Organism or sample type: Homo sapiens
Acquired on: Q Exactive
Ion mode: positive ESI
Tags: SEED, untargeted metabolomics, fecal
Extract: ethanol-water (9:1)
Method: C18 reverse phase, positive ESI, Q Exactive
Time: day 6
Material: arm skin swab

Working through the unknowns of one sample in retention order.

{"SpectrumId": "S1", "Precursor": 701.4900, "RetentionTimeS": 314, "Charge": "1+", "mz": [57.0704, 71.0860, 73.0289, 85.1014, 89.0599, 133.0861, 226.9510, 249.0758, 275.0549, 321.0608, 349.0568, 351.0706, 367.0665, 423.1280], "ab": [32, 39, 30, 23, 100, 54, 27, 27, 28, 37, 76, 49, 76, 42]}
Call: Small ions: 89.0599 C4H9O2+, 85.1014 C6H13+, 73.0289 C3H5O2+, 71.0860 C5H11+, 57.0704 C4H9+. Commonly read as 89.0599 (polyethylene glycol unit), though other structures fit. Formula: undetermined. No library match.

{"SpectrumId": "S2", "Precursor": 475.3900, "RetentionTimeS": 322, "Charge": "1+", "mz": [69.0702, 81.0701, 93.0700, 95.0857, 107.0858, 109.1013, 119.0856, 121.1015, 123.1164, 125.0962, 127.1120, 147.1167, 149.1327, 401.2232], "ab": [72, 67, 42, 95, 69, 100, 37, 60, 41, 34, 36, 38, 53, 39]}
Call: Formula candidates: C29H51N2O3+ (score 0.70, explains 95%). Top candidate: [M+H]+ of C29H50N2O3. Under C29H51N2O3+: main product ions: 149.1327 C11H17+, 147.1167 C11H15+, 127.1120 C8H15O+, 125.0962 C8H13O+, 123.1164 C9H15+, 121.1015 C9H13+, 119.0856 C9H11+, 109.1013 C8H13+, 107.0858 C8H11+, 95.0857 C7H11+, 93.0700 C7H9+, 81.0701 C6H9+, 69.0702 C5H9+. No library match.

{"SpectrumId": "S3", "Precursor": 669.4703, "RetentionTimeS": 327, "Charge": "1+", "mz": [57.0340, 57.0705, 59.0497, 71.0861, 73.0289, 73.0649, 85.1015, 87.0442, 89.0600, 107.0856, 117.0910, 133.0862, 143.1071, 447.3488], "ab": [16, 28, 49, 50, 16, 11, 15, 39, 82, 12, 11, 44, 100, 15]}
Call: Small ions: 143.1071 C8H15O2+, 107.0856 C8H11+, 89.0600 C4H9O2+, 87.0442 C4H7O2+, 85.1015 C6H13+, 73.0289 C3H5O2+, 71.0861 C5H11+, 59.0497 C3H7O+, 57.0705 C4H9+, 57.0340 C3H5O+. Commonly read as 89.0600 (polyethylene glycol unit), though other structures fit. Formula: undetermined. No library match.

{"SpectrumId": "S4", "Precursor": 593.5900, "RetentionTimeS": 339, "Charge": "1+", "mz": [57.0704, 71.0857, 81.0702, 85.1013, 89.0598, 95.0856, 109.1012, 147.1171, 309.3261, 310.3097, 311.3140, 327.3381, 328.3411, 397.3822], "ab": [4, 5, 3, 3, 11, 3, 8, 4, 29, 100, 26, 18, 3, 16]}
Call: Small ions: 109.1012 C8H13+, 89.0598 C4H9O2+. Formula: undetermined. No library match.

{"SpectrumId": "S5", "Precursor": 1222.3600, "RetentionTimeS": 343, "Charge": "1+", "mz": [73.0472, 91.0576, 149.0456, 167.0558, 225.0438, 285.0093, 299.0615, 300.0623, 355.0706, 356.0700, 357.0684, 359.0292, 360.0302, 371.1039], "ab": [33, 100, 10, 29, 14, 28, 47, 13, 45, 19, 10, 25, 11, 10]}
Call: Reads as siloxane background ion. (p = 0.95)

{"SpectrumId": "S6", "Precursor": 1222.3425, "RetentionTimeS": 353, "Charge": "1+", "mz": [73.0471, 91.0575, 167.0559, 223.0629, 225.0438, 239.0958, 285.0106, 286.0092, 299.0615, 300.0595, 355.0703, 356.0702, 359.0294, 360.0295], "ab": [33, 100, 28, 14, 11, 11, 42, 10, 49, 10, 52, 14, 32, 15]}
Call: Reads as siloxane background ion. (p = 0.95)

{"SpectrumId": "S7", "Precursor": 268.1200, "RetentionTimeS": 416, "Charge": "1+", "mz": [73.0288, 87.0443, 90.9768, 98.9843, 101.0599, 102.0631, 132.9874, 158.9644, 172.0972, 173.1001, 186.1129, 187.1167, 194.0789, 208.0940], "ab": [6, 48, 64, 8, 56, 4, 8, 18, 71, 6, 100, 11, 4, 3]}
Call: Small ions: 87.0443 C4H7O2+, 73.0288 C3H5O2+. Formula: undetermined. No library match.

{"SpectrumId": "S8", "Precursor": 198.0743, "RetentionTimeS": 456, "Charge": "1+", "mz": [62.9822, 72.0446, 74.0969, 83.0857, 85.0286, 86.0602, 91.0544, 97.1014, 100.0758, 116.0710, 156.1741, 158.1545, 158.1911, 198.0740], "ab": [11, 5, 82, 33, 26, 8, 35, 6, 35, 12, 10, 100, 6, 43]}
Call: Best ion formula, uncertain: C7H13NNaO4+. (p = 0.53).
Peak assignments: 72.0446 C3H6NO+; 74.0969 C4H12N+; 83.0857 C6H11+; 85.0286 C4H5O2+; 86.0602 C4H8NO+; 91.0544 C7H7+; 100.0758 C5H10NO+; 116.0710 C5H10NO2+; 198.0740 C7H13NNaO4+ precursor

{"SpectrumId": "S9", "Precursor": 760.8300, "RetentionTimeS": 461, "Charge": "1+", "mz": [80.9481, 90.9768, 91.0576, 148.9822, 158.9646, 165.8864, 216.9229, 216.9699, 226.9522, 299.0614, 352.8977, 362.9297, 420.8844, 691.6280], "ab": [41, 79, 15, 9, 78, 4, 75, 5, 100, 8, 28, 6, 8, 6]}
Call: Likely salt cluster ion: C10H10O20ClNa12+. (p = 0.74)
